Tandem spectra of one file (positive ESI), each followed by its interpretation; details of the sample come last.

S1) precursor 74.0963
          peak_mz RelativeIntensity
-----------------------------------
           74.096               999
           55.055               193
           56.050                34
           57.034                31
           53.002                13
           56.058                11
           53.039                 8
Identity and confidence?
Best ion formula, uncertain: C4H12N+. Observed at 876 s.

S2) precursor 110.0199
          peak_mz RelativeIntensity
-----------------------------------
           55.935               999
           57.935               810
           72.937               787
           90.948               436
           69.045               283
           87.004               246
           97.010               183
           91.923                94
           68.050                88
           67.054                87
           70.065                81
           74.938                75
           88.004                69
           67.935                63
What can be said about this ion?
Reads as inorganic or metal-containing ion. Observed at 876 s.

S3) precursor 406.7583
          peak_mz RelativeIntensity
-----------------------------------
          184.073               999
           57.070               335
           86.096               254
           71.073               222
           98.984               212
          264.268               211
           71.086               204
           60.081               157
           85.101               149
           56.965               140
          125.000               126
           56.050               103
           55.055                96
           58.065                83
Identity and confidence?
Fragments with one fitting formula: 86.096 C5H12N+, 85.101 C6H13+, 71.086 C5H11+, 60.081 C3H10N+, 58.065 C3H8N+, 57.070 C4H9+, 56.050 C3H6N+, 55.055 C4H7+. Observed at 876 s.

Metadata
Organism: Homo sapiens
Instrument: Q Exactive
Sample: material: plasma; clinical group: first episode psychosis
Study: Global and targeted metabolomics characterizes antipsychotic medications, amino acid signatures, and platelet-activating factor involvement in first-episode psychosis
